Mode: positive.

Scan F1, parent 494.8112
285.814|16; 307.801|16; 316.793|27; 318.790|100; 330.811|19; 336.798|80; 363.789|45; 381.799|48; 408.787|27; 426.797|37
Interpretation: Reads as inorganic or metal-containing ion. Confidence 0.80. Retention 652 s.

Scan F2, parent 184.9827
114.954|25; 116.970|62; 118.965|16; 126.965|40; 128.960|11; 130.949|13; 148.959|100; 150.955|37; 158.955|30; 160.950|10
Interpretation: Reads as inorganic or metal-containing ion. Confidence 0.80. Retention 667 s.

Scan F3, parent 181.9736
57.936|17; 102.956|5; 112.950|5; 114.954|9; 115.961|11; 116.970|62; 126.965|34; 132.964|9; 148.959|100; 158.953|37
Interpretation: Reads as inorganic or metal-containing ion. Confidence 0.80. Retention 673 s.

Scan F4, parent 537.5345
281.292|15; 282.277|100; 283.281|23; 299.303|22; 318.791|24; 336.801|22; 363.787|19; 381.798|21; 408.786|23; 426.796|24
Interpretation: [M+H]+ of C34H68N2O2; a weak lead is N-[2-(hexadecanoylamino)ethyl]hexadecanamide, CCCCCCCCCCCCCCCC(=O)NCCNC(=O)CCCCCCCCCCCCCCC or something close to it. Some main peaks are unassigned, so the spectrum may be mixed. Retention 682 s.

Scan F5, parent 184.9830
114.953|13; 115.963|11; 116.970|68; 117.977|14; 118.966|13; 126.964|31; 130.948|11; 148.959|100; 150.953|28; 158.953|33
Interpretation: Reads as inorganic or metal-containing ion. Confidence 0.80. Retention 698 s.

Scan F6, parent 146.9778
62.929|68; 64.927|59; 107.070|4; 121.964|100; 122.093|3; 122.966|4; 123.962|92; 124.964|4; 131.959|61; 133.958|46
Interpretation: Reads as inorganic or metal-containing ion. Confidence 0.80. Retention 729 s.

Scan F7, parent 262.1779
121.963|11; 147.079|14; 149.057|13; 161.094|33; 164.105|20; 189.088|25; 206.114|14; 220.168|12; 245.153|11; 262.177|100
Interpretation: Neutral losses: C2H2O to 220.168, C4H8 to 206.114. Formula: undetermined. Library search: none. Retention 730 s.

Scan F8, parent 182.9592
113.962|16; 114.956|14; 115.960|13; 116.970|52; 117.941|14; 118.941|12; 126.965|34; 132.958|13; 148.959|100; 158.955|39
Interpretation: Reads as inorganic or metal-containing ion. Confidence 0.80. Retention 731 s.

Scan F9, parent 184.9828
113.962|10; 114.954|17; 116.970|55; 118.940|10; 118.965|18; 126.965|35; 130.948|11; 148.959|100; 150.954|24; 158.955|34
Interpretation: Reads as inorganic or metal-containing ion. Confidence 0.80. Retention 733 s.

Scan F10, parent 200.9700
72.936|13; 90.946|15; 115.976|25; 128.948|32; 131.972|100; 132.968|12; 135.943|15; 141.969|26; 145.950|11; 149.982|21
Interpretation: Reads as inorganic or metal-containing ion. Confidence 0.80. Retention 744 s.

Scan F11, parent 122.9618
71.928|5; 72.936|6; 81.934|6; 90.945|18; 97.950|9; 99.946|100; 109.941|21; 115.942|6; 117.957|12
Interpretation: Reads as inorganic or metal-containing ion. Confidence 0.80. Retention 744 s.

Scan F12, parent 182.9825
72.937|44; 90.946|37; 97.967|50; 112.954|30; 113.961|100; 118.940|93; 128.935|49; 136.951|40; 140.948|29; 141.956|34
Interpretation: Reads as inorganic or metal-containing ion. Confidence 0.80. Retention 749 s.

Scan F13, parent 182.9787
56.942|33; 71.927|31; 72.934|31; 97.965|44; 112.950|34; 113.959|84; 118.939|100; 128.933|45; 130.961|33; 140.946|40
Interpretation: Reads as inorganic or metal-containing ion. Confidence 0.80. Retention 750 s.

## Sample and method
Species: Mus musculus
Acquired on: impact
Preparation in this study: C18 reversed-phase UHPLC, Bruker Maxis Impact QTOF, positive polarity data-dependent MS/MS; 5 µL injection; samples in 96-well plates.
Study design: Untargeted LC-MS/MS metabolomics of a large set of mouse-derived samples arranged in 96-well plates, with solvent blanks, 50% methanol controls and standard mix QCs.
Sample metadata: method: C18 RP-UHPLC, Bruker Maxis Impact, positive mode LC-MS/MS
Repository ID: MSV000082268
